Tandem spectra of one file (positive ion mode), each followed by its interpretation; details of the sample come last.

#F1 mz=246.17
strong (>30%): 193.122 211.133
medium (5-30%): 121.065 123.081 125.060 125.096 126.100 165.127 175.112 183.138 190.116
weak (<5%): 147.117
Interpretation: By mass alone: 125.096 C8H13O+. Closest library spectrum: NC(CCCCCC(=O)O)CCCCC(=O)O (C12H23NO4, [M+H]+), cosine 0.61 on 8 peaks; too weak to name it. RT = 2.3 min

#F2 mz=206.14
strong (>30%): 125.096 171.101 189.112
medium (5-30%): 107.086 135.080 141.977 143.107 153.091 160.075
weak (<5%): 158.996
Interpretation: By mass alone: 143.107 C8H15O2+, 135.080 C9H11O+. RT = 2.4 min

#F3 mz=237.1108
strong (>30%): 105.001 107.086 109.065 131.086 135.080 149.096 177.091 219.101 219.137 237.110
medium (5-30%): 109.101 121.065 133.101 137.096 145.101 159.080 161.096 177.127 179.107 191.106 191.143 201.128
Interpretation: By mass alone: 149.096 C10H13O+, 145.101 C11H13+, 137.096 C9H13O+, 135.080 C9H11O+, 133.101 C10H13+, 131.086 C10H11+, 121.065 C8H9O+, 109.101 C8H13+, 109.065 C7H9O+, 107.086 C8H11+. RT = 2.4 min

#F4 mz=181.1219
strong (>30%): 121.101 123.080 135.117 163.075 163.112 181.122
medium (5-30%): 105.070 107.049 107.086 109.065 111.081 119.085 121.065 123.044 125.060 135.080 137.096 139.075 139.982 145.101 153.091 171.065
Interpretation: By mass alone: 163.112 C11H15O+, 135.117 C10H15+, 135.080 C9H11O+, 125.060 C7H9O2+, 123.080 C8H11O+, 123.044 C7H7O2+, 121.065 C8H9O+, 119.085 C9H11+, 111.081 C7H11O+, 109.065 C7H9O+, 107.086 C8H11+, 107.049 C7H7O+, 105.070 C8H9+. RT = 2.3 min

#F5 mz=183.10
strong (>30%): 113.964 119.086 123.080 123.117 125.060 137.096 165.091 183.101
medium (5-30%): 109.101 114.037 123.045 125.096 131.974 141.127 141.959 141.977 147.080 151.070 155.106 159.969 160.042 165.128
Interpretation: By mass alone: 155.106 C9H15O2+, 137.096 C9H13O+, 125.096 C8H13O+, 125.060 C7H9O2+, 123.117 C9H15+, 123.080 C8H11O+, 123.045 C7H7O2+, 119.086 C9H11+, 109.101 C8H13+. RT = 2.3 min

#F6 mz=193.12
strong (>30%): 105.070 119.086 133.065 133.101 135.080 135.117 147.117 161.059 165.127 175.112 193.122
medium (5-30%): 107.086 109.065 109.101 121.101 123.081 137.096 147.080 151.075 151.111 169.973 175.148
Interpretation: By mass alone: 151.111 C10H15O+, 137.096 C9H13O+, 135.080 C9H11O+, 123.081 C8H11O+, 119.086 C9H11+, 109.101 C8H13+. RT = 2.4 min

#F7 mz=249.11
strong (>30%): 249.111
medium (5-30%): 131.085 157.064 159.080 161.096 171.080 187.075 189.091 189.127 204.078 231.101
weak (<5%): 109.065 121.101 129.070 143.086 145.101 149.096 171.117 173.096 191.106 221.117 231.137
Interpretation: By mass alone: 171.117 C13H15+, 149.096 C10H13O+, 145.101 C11H13+, 129.070 C10H9+, 109.065 C7H9O+. RT = 2.3 min

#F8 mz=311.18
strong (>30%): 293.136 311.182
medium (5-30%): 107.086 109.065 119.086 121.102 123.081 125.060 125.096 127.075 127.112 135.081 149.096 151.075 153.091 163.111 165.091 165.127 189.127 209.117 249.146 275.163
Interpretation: By mass alone: 149.096 C10H13O+, 135.081 C9H11O+, 127.112 C8H15O+, 127.075 C7H11O2+, 125.096 C8H13O+, 125.060 C7H9O2+, 123.081 C8H11O+, 119.086 C9H11+, 109.065 C7H9O+, 107.086 C8H11+. RT = 2.3 min

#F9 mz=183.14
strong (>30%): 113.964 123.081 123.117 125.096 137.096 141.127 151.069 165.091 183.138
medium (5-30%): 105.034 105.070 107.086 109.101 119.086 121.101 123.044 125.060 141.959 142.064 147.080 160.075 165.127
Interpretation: By mass alone: 123.117 C9H15+, 123.081 C8H11O+, 109.101 C8H13+, 107.086 C8H11+. RT = 2.5 min

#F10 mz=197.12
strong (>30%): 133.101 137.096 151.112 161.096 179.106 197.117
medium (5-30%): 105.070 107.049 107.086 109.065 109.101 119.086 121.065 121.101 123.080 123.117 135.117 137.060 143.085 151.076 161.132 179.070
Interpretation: By mass alone: 143.085 C11H11+. RT = 2.4 min

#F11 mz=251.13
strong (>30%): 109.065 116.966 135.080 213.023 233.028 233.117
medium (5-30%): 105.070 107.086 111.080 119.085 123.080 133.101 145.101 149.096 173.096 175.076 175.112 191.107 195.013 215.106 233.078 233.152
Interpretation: By mass alone: 145.101 C11H13+, 133.101 C10H13+, 119.085 C9H11+, 107.086 C8H11+, 105.070 C8H9+. RT = 2.3 min

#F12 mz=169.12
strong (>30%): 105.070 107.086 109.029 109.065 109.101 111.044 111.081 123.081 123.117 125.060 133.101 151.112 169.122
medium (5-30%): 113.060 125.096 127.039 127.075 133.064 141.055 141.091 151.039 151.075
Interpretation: By mass alone: 123.081 C8H11O+, 111.081 C7H11O+, 109.065 C7H9O+. RT = 2.4 min

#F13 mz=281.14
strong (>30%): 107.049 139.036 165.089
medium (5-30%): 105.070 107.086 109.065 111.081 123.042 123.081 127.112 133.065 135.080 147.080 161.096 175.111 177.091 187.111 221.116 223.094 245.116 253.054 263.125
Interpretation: By mass alone: 135.080 C9H11O+, 127.112 C8H15O+, 123.081 C8H11O+, 111.081 C7H11O+, 109.065 C7H9O+, 107.086 C8H11+, 107.049 C7H7O+, 105.070 C8H9+. RT = 2.3 min

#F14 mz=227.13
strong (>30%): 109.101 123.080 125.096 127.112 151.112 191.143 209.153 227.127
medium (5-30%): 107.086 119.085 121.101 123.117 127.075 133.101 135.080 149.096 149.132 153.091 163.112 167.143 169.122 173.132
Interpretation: By mass alone: 173.132 C13H17+, 149.132 C11H17+, 149.096 C10H13O+, 133.101 C10H13+, 123.117 C9H15+, 119.085 C9H11+, 109.101 C8H13+, 107.086 C8H11+. RT = 2.4 min

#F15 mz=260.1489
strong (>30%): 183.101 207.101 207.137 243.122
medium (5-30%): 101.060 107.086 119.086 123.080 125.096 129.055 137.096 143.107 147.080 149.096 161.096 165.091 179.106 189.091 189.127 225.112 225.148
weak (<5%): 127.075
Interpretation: By mass alone: 143.107 C8H15O2+, 137.096 C9H13O+, 129.055 C6H9O3+, 125.096 C8H13O+, 123.080 C8H11O+, 119.086 C9H11+, 107.086 C8H11+, 101.060 C5H9O2+. RT = 2.3 min

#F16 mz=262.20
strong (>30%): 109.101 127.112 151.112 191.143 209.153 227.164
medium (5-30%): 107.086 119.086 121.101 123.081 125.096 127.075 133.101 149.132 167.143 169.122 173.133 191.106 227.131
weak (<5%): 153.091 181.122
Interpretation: By mass alone: 127.112 C8H15O+. RT = 2.5 min

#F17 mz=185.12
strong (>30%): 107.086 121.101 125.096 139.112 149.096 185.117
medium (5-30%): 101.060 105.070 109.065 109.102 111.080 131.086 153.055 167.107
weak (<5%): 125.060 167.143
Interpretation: By mass alone: 131.086 C10H11+. RT = 2.5 min

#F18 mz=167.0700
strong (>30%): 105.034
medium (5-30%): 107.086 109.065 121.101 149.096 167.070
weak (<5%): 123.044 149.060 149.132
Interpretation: By mass alone: 109.065 C7H9O+, 107.086 C8H11+. RT = 2.5 min

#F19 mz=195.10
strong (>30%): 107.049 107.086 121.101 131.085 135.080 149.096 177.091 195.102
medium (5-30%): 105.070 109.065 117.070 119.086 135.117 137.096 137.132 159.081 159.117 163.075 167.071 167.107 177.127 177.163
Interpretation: By mass alone: 167.071 C9H11O3+, 149.096 C10H13O+, 137.096 C9H13O+, 135.117 C10H15+, 135.080 C9H11O+, 131.085 C10H11+, 119.086 C9H11+, 117.070 C9H9+, 109.065 C7H9O+, 107.086 C8H11+, 107.049 C7H7O+, 105.070 C8H9+. RT = 2.5 min

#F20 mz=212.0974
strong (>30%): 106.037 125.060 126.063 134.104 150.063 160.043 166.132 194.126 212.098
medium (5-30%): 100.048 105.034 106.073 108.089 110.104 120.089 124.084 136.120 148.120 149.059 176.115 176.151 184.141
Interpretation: Unknown. RT = 2.3 min

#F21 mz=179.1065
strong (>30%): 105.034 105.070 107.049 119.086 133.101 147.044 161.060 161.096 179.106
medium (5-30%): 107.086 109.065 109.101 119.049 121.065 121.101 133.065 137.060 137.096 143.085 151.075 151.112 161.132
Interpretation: By mass alone: 151.112 C10H15O+, 137.096 C9H13O+, 133.101 C10H13+, 121.065 C8H9O+, 119.086 C9H11+, 109.101 C8H13+, 109.065 C7H9O+, 107.086 C8H11+, 107.049 C7H7O+, 105.070 C8H9+. RT = 2.4 min

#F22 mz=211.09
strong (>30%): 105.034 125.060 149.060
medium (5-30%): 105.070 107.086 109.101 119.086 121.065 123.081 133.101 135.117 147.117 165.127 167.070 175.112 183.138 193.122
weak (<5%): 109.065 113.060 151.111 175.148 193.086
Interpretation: By mass alone: 147.117 C11H15+, 135.117 C10H15+, 133.101 C10H13+, 123.081 C8H11O+, 121.065 C8H9O+, 119.086 C9H11+, 109.101 C8H13+, 107.086 C8H11+, 105.070 C8H9+. RT = 2.3 min

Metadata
Organisms in the study include: Homo sapiens, Felis catus
Instrument: qExactive
Study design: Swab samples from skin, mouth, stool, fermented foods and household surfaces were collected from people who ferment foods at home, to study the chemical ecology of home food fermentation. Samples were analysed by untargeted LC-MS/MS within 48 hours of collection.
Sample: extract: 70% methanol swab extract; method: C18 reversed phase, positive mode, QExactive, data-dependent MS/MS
Project: Fermentation Festival Samples GNPS
MassIVE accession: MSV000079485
